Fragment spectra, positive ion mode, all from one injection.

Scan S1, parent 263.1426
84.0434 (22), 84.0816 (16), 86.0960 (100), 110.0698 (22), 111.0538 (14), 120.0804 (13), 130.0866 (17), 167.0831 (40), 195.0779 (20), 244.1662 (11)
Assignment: [M+H]+ of C11H22N2O3S; a weak lead is H-Ile-Met-OH, CCC(C)C(N)C(=O)NC(CCSC)C(=O)O or something close to it. This scan alone may not settle the call. (p = 0.61). Elutes at 2.1 min.
Peaks: 84.0816 = C5H10N+; 86.0960 = C5H12N+; 120.0804 = C8H10N+; 130.0866 = C6H12NO2+
Candidates for C11H22N2O3S [M+H]+, with the chance of each: Leu-met, CSCCC(NC(=O)C(N)CC(C)C)C(=O)O 0.15; H-Ile-Met-OH, CCC(C)C(N)C(=O)NC(CCSC)C(=O)O 0.05; none of these 0.80

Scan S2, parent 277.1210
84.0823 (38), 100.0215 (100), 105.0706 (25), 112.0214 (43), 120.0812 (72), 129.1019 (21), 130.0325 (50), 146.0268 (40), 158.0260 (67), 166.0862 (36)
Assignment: Fragments with one fitting formula: 120.0812 C8H10N+, 105.0706 C8H9+. Possible markers: 120.0812 (phenylalanine immonium). Elutes at 2.1 min.

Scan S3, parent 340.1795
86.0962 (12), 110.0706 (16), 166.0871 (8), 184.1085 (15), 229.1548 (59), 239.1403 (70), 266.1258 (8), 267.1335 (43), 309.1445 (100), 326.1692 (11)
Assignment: Fragments with one fitting formula: 166.0871 C9H12NO2+, 110.0706 C5H8N3+, 86.0962 C5H12N+. Possible markers: 110.0706 (histidine immonium). Elutes at 2.1 min.

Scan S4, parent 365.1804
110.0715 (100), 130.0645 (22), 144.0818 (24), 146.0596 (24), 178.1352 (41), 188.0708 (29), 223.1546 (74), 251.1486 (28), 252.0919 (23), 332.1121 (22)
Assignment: Fragments with one fitting formula: 130.0645 C9H8N+. Possible markers: 130.0645 (indole methylene). Elutes at 2.1 min.

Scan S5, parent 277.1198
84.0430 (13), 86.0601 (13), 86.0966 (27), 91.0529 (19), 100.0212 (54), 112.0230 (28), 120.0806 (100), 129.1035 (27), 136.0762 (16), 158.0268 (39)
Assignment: Best ion formula, uncertain: C14H17N2O4+. This scan alone may not settle the call. Elutes at 2.1 min.

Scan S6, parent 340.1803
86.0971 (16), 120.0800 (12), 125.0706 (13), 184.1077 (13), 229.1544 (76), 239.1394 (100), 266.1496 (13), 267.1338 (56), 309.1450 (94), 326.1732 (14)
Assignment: Fragments with one fitting formula: 120.0800 C8H10N+, 86.0971 C5H12N+. Possible markers: 86.0971 (leucine or isoleucine immonium). Elutes at 2.1 min.

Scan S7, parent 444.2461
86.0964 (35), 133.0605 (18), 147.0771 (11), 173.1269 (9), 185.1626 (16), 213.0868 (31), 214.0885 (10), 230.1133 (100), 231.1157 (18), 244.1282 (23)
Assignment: Ion C19H34N5O7+, likely [M+H]+ of C19H33N5O7; structure open. (p = 0.90). Elutes at 2.1 min.
Peaks: 86.0964 = C5H12N+; 133.0605 = C4H9N2O3+; 147.0771 = C5H11N2O3+; 213.0868 = C9H13N2O4+; 230.1133 = C9H16N3O4+; 244.1282 = C10H18N3O4+

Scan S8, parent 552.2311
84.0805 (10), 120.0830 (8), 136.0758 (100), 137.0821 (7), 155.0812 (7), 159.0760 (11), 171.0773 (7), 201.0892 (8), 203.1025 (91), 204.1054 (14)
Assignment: Ion C24H34N5O10+, likely [M+H]+ of C24H33N5O10; structure open. This scan alone may not settle the call. (p = 0.89). Elutes at 2.2 min.
Peaks: 84.0805 = C5H10N+; 136.0758 = C8H10NO+; 155.0812 = C7H11N2O2+; 159.0760 = C6H11N2O3+; 171.0773 = C7H11N2O3+; 203.1025 = C8H15N2O4+
Candidates for C24H33N5O10 [M+H]+, with the chance of each: CC(NC(=O)C(N)CC(=O)O)C(=O)NC(Cc1ccc(O)cc1)C(=O)N1CCCC1C(=O)NC(CO)C(=O)O 0.44; none of these 0.56

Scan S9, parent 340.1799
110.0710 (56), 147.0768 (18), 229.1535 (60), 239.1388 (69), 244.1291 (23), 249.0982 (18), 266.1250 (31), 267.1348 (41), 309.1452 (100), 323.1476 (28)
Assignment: Fragments with one fitting formula: 110.0710 C5H8N3+. Possible markers: 110.0710 (histidine immonium). Elutes at 2.2 min.

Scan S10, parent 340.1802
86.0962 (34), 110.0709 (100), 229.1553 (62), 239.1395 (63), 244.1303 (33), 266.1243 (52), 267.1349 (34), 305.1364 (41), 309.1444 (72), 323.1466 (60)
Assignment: Fragments with one fitting formula: 110.0709 C5H8N3+, 86.0962 C5H12N+. Possible markers: 110.0709 (histidine immonium), 86.0962 (leucine or isoleucine immonium). Elutes at 2.2 min.

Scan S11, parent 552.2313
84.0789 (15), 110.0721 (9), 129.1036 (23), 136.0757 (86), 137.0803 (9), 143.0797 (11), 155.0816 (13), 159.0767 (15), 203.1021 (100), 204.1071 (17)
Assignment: [M+H]+ of C24H33N5O10; a weak lead is CC(NC(=O)C(N)CC(=O)O)C(=O)NC(Cc1ccc(O)cc1)C(=O)N1CCCC1C(=O)NC(CO)C(=O)O or something close to it. (p = 0.51). Elutes at 2.2 min.
Peaks: 110.0721 = C5H8N3+; 136.0757 = C8H10NO+; 155.0816 = C7H11N2O2+; 159.0767 = C6H11N2O3+; 203.1021 = C8H15N2O4+
Candidates for C24H33N5O10 [M+H]+, with the chance of each: CC(NC(=O)C(N)CC(=O)O)C(=O)NC(Cc1ccc(O)cc1)C(=O)N1CCCC1C(=O)NC(CO)C(=O)O 0.07; NCC(=O)NC(CCC(=O)O)C(=O)NC(Cc1ccc(O)cc1)C(=O)N1CCCC1C(=O)NC(CO)C(=O)O (in silico) 0.03; none of these 0.90

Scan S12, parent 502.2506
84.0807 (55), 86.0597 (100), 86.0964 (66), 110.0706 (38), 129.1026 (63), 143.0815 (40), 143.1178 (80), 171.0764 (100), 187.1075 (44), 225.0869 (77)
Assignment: Best ion formula, uncertain: C21H36N5O9+. This spectrum alone may not be enough to confirm it. (p = 0.64). Elutes at 2.2 min.
Peaks: 84.0807 = C5H10N+; 86.0597 = C4H8NO+; 86.0964 = C5H12N+; 110.0706 = C5H8N3+; 129.1026 = C6H13N2O+; 143.0815 = C6H11N2O2+; 143.1178 = C7H15N2O+; 171.0764 = C7H11N2O3+; 187.1075 = C8H15N2O3+; 225.0869 = C10H13N2O4+

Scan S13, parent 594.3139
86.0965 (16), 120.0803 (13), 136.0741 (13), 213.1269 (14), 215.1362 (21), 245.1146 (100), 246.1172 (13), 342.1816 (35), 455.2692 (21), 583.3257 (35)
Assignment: Fragments with one fitting formula: 120.0803 C8H10N+, 86.0965 C5H12N+. Possible markers: 86.0965 (leucine or isoleucine immonium). Elutes at 2.8 min.

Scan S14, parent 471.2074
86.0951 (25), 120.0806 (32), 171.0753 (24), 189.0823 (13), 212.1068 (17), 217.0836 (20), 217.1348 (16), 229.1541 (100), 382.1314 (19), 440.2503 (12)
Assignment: Fragments with one fitting formula: 120.0806 C8H10N+. Possible markers: 120.0806 (phenylalanine immonium). Elutes at 2.8 min.

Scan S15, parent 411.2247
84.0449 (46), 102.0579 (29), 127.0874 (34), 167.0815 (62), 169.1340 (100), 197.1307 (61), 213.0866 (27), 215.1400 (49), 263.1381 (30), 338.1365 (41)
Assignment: Best ion formula, uncertain: C19H31N4O6+. This scan alone may not settle the call. (p = 0.78). Elutes at 2.9 min.
Peaks: 84.0449 = C4H6NO+; 127.0874 = C6H11N2O+; 167.0815 = C8H11N2O2+; 169.1340 = C9H17N2O+; 213.0866 = C9H13N2O4+; 215.1400 = C10H19N2O3+; 263.1381 = C14H19N2O3+; 338.1365 = C15H20N3O6+ loss of C4H11N

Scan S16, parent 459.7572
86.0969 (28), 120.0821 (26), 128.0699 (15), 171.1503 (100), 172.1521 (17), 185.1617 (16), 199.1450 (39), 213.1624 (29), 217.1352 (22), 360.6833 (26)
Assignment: Fragments with one fitting formula: 86.0969 C5H12N+. Possible markers: 86.0969 (leucine or isoleucine immonium). Elutes at 3.0 min.

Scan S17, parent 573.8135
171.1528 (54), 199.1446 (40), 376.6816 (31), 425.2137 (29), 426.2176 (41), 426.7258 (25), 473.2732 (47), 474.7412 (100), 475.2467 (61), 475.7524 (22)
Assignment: Unknown. Elutes at 3.1 min.

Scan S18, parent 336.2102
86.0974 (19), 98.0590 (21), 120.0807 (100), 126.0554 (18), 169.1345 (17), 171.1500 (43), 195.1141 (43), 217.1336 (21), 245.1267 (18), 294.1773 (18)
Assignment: Fragments with one fitting formula: 171.1500 C9H19N2O+, 169.1345 C9H17N2O+, 126.0554 C6H8NO2+, 120.0807 C8H10N+, 86.0974 C5H12N+. Possible markers: 120.0807 (phenylalanine immonium), 86.0974 (leucine or isoleucine immonium). Elutes at 3.1 min.

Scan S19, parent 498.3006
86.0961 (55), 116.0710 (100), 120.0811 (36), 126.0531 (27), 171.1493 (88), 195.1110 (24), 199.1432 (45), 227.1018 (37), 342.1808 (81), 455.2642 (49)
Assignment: Fragments with one fitting formula: 120.0811 C8H10N+, 116.0710 C5H10NO2+, 86.0961 C5H12N+. Possible markers: 120.0811 (phenylalanine immonium), 86.0961 (leucine or isoleucine immonium). Elutes at 3.2 min.

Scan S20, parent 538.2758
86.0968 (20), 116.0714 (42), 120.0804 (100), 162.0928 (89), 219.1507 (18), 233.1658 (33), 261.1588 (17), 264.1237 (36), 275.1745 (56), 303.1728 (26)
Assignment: Ion C26H40N3O9+, likely [M+H]+ of C26H39N3O9; structure open. This scan alone may not settle the call. (p = 0.79). Elutes at 3.2 min.
Peaks: 86.0968 = C5H12N+; 116.0714 = C5H10NO2+; 120.0804 = C8H10N+; 233.1658 = C14H21N2O+; 261.1588 = C15H21N2O2+; 264.1237 = C14H18NO4+; 275.1745 = C16H23N2O2+

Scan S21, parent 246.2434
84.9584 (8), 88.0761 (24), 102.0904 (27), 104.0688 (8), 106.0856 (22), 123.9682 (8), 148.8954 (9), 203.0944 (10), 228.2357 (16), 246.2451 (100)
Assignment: Formula candidates: C14H32NO2+ 0.29. Fragments with one fitting formula: 106.0856 C4H12NO2+, 88.0761 C4H10NO+. Elutes at 3.6 min.

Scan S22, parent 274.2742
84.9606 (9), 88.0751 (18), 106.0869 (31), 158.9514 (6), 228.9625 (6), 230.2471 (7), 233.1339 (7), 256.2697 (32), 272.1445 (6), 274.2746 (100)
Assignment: Composition C16H36NO2+; not identified further. Elutes at 4.3 min.

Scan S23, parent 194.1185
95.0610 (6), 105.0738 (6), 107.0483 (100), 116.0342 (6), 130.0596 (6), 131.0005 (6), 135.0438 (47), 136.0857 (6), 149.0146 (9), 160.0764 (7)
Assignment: Composition C11H16NO2+; not identified further. This scan alone may not settle the call. (p = 0.97). Elutes at 4.4 min.
Peaks: 107.0483 = C7H7O+ loss of C4H9NO; 135.0438 = C8H7O2+ loss of C3H9N; 160.0764 = C10H10NO+ loss of CH6O

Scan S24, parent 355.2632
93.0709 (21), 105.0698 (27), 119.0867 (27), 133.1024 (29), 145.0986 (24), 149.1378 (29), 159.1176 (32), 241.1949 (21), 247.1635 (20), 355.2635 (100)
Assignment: Best ion formula, uncertain: C24H35O2+. Elutes at 4.8 min.

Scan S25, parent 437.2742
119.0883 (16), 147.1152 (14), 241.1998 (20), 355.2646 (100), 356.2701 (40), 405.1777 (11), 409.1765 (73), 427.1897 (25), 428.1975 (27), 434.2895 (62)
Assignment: Best ion formula, uncertain: C25H41O4S+. This scan alone may not settle the call. Some main peaks are unassigned, so the spectrum may be mixed. Elutes at 4.9 min.

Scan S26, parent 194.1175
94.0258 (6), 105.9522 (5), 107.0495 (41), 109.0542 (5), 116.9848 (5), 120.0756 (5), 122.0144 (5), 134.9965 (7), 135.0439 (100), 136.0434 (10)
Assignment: Composition C11H16NO2+; not identified further. This scan alone may not settle the call. (p = 0.97). Elutes at 5.2 min.
Peaks: 107.0495 = C7H7O+ loss of C4H9NO; 135.0439 = C8H7O2+ loss of C3H9N

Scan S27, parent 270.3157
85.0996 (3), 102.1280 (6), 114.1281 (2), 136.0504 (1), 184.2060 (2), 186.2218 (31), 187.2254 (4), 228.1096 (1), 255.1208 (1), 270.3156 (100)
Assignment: Composition C18H40N+; not identified further. This scan alone may not settle the call. (p = 0.97). Elutes at 5.4 min.
Peaks: 102.1280 = C6H16N+; 114.1281 = C7H16N+; 184.2060 = C12H26N+ loss of C6H14; 186.2218 = C12H28N+ loss of C6H12; 270.3156 = precursor

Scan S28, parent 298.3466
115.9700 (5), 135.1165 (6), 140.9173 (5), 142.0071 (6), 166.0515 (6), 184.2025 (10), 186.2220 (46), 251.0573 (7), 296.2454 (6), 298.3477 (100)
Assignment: Composition C20H44N+; not identified further. Elutes at 5.8 min.

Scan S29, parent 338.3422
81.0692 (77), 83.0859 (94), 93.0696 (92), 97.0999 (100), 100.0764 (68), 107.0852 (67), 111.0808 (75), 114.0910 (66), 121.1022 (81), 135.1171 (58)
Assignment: Composition C22H44NO+; not identified further. (p = 1.00). Elutes at 6.3 min.
Peaks: 81.0692 = C6H9+; 83.0859 = C6H11+; 93.0696 = C7H9+; 100.0764 = C5H10NO+; 107.0852 = C8H11+; 111.0808 = C7H11O+; 114.0910 = C6H12NO+; 135.1171 = C10H15+

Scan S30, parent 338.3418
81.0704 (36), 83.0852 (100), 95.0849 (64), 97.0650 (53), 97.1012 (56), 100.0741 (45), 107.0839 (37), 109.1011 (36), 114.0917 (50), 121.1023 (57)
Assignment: Ion C22H44NO+, likely [M+H]+ of C22H43NO; structure open. (p = 0.95). Elutes at 6.5 min.
Peaks: 81.0704 = C6H9+; 83.0852 = C6H11+; 95.0849 = C7H11+; 97.0650 = C6H9O+; 97.1012 = C7H13+; 109.1011 = C8H13+; 114.0917 = C6H12NO+

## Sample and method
Organism or sample type: Parabacteroides
MS platform: maXis
Study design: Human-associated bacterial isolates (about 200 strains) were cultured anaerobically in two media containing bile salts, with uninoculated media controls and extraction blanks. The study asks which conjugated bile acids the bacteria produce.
Extract: methanol
Medium: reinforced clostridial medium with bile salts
Material: bacterial culture
Strain: Parabacteroides sp. 31_2
Time: 72 h anaerobic incubation
Method: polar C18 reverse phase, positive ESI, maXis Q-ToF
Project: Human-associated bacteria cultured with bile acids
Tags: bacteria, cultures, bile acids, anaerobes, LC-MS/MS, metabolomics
